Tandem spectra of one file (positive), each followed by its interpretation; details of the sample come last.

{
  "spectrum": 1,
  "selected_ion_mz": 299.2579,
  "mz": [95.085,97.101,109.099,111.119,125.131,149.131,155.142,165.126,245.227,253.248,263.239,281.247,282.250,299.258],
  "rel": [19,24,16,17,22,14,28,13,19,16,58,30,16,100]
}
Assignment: Composition C18H35O3+; not identified further. This scan alone may not settle the call. Retention time: 7.0 min.

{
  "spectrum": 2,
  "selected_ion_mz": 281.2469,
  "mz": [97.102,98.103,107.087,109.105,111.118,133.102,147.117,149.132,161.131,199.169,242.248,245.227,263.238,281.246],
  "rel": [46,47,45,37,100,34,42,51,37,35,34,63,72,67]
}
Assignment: Composition C18H33O2+; not identified further. Retention time: 7.0 min.

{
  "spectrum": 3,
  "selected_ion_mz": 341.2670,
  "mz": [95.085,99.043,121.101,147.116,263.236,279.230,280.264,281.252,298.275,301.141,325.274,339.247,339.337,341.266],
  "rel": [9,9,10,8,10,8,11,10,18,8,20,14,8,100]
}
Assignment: Composition C18H38NaO4+; not identified further. Another ion of the same compound would help confirm this. Retention time: 7.0 min.

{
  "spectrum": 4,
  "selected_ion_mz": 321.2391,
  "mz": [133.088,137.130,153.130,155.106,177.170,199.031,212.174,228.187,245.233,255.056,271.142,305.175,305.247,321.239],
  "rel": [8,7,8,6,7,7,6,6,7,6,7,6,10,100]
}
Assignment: Tentative composition C18H34NaO3+. Another ion of the same compound would help confirm this. Retention time: 7.0 min.

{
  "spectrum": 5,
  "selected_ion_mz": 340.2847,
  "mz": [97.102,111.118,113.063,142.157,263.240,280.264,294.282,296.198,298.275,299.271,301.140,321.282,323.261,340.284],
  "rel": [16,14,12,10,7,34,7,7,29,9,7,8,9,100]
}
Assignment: Tentative composition C20H38NO3+. This scan alone may not settle the call. Retention time: 7.1 min.

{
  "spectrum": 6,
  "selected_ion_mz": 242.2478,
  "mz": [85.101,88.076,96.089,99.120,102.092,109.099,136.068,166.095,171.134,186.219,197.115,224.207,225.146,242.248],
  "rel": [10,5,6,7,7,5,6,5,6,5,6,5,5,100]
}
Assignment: Tentative composition C15H32NO+. Retention time: 7.1 min.

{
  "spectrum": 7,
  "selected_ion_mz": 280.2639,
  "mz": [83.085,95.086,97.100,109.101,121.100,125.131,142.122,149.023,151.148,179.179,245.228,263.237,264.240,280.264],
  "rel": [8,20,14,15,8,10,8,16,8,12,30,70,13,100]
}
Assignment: A weak lead: FA 18:2 amide, C18H33NO, [M+H]+. Confidence 0.57. Retention time: 7.1 min.
Annotated peaks: 280.264 C18H34NO+ (precursor); 263.237 C18H31O+ loss of NH3; 179.179 C13H23+; 151.148 C11H19+; 142.122 C8H16NO+; 121.100 C9H13+; 109.101 C8H13+; 97.100 C7H13+; 95.086 C7H11+; 83.085 C6H11+

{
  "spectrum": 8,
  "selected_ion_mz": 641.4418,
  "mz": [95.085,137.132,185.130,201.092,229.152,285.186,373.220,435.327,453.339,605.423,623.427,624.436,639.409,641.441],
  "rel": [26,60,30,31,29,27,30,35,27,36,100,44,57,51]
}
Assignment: Tentative composition C39H61O7+. Confidence 0.55. Retention time: 7.1 min.
Annotated peaks: 641.441 C39H61O7+ (precursor); 624.436 C39H60O6+•; 623.427 C39H59O6+ loss of H2O; 605.423 C39H57O5+ loss of 2 H2O; 453.339 C30H45O3+; 435.327 C30H43O2+; 373.220 C19H33O7+; 285.186 C19H25O2+; 137.132 C10H17+; 95.085 C7H11+

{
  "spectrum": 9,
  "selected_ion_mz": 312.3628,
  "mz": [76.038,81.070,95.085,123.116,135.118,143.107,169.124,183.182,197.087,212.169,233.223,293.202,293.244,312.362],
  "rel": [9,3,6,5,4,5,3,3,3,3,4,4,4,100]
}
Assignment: Fragments with one fitting formula: 95.085 C7H11+, 81.070 C6H9+. Retention time: 7.1 min.

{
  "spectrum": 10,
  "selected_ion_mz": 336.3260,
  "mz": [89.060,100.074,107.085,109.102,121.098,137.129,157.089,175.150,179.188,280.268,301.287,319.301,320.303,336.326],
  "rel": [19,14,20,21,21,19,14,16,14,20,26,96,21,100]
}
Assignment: Tentative composition C22H42NO+. Retention time: 7.1 min.

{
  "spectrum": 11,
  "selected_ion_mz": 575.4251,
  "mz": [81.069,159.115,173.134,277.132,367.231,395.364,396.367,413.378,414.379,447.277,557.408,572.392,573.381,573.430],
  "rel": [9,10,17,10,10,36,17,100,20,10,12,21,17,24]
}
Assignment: Fragments with one fitting formula: 81.069 C6H9+. Retention time: 7.2 min.

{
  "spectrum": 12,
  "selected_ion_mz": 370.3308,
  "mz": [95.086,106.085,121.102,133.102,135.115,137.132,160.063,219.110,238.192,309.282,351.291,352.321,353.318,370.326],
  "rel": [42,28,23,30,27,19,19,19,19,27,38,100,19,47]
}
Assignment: Composition C22H44NO3+; not identified further. This scan alone may not settle the call. Retention time: 7.2 min.

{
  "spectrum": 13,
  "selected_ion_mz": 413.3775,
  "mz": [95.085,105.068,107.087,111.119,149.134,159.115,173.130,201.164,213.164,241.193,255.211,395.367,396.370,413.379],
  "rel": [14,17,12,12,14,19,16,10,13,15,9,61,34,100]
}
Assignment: Composition C29H49O+; not identified further. Retention time: 7.2 min.

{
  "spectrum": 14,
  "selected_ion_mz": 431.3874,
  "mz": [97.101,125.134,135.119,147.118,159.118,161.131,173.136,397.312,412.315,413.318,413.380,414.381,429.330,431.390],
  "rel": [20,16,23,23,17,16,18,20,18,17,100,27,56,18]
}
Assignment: Tentative composition C29H51O2+. Some main peaks are unassigned, so the spectrum may be mixed. Retention time: 7.2 min.

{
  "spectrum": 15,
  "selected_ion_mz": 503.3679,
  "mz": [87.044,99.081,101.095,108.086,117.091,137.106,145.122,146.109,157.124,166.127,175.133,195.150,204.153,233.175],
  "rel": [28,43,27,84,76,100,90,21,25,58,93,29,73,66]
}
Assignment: Fragments with one fitting formula: 99.081 C6H11O+, 87.044 C4H7O2+. Retention time: 7.2 min.

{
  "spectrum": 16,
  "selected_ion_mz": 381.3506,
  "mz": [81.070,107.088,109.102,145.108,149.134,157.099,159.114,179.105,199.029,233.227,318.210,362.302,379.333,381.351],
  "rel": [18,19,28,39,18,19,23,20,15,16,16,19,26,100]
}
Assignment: Tentative composition C28H45+. This scan alone may not settle the call. Some main peaks are unassigned, so the spectrum may be mixed. Retention time: 7.2 min.

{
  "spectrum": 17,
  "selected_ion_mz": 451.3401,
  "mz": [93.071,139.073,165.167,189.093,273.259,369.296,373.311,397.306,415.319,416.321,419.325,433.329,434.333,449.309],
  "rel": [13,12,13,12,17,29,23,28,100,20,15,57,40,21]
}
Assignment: Tentative composition C27H47O5+. This scan alone may not settle the call. Confidence 0.87. Retention time: 7.2 min.
Annotated peaks: 433.329 C27H45O4+ loss of H2O; 415.319 C27H43O3+ loss of 2 H2O; 373.311 C25H41O2+ loss of C2H6O3; 273.259 C20H33+; 93.071 C7H9+

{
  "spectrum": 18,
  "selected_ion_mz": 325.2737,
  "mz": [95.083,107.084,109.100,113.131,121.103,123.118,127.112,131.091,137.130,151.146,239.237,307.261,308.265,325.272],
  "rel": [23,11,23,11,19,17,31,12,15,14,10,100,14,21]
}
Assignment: Composition C20H37O3+; not identified further. Retention time: 7.2 min.

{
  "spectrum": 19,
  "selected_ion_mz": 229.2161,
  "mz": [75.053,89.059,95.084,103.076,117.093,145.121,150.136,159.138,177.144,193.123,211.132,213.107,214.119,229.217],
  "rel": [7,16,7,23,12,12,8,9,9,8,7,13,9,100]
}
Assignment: Composition C14H29O2+; not identified further. Retention time: 7.3 min.

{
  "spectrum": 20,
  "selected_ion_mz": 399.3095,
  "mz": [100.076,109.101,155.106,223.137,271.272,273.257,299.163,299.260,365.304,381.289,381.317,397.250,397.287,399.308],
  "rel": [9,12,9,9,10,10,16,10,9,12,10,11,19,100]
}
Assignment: Tentative composition C21H44NaO5+. Another ion of the same compound would help confirm this. Retention time: 7.3 min.

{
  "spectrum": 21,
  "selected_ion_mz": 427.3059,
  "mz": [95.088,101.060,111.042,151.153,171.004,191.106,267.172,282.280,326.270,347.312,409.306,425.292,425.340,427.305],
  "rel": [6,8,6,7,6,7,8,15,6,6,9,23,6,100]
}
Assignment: Fragments with one fitting formula: 101.060 C5H9O2+. Retention time: 7.3 min.

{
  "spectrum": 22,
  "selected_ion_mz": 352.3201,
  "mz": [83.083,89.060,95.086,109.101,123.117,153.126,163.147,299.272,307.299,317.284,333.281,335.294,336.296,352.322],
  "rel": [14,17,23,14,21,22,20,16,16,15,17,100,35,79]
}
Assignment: Tentative composition C22H42NO2+. Retention time: 7.4 min.

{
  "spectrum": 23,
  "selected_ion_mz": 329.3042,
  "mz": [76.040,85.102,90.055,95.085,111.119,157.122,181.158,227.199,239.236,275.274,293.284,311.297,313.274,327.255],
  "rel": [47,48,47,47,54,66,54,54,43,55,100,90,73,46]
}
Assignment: Tentative composition C20H41O3+. Retention time: 7.4 min.

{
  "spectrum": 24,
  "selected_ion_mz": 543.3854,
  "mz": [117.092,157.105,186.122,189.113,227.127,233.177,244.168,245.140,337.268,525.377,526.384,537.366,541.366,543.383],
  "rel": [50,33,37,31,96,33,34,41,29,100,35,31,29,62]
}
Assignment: Fragments with one fitting formula: 117.092 C6H13O2+. Retention time: 7.4 min.

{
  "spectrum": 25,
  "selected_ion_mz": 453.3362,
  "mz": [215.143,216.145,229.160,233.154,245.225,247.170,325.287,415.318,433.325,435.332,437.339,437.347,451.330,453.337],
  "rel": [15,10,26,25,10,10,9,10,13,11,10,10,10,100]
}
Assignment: Tentative composition C30H45O3+. Retention time: 7.4 min.

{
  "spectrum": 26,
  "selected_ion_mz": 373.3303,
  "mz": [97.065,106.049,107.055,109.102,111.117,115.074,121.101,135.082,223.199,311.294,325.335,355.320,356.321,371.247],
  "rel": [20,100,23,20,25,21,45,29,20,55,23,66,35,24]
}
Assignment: Tentative composition C22H45O4+. This scan alone may not settle the call. Some main peaks are unassigned, so the spectrum may be mixed. Retention time: 7.4 min.

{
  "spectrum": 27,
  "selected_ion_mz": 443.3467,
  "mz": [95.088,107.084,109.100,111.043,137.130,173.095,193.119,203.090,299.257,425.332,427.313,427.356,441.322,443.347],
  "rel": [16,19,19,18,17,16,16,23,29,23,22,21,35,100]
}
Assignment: Unassigned. Retention time: 7.4 min.

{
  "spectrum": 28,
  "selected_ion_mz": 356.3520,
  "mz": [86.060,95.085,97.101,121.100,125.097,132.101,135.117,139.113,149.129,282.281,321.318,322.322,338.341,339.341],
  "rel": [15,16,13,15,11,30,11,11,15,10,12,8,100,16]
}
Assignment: Composition C22H46NO2+; not identified further. This scan alone may not settle the call. Confidence 0.97. Retention time: 7.5 min.
Annotated peaks: 338.341 C22H44NO+ loss of H2O; 139.113 C9H15O+; 135.117 C10H15+; 132.101 C6H14NO2+; 97.101 C7H13+; 95.085 C7H11+; 86.060 C4H8NO+

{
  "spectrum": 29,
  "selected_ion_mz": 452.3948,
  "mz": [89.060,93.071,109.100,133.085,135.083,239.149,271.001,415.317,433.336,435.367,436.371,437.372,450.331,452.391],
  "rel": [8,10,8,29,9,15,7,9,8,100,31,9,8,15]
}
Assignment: Ion C24H54NO6+, likely [M+NH4]+ of C24H50O6; structure open. Likely class: Organooxygen compounds. This scan alone may not settle the call. Confidence 0.91. Retention time: 7.7 min.
Annotated peaks: 452.391 C24H54NO6+ (precursor); 435.367 C24H51O6+ loss of NH3; 239.149 C10H23O6+; 109.100 C8H13+; 93.071 C7H9+
Structure candidates for C24H50O6 [M+NH4]+, most likely first: CCCCCCCCCCCCCCOCCOCCOCCOCCOCCO (47%); not listed (53%)

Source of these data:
Listed for the study as a whole: Homo sapiens, environmental samples
Acquired on: maXis
Preparation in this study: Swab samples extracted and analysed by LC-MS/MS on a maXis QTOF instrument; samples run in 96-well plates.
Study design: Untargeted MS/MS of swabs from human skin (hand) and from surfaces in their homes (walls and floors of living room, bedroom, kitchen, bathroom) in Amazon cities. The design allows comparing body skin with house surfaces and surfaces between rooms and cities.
This injection: material: house wall surface
Data set: Amazon skin and environmental samples
Repository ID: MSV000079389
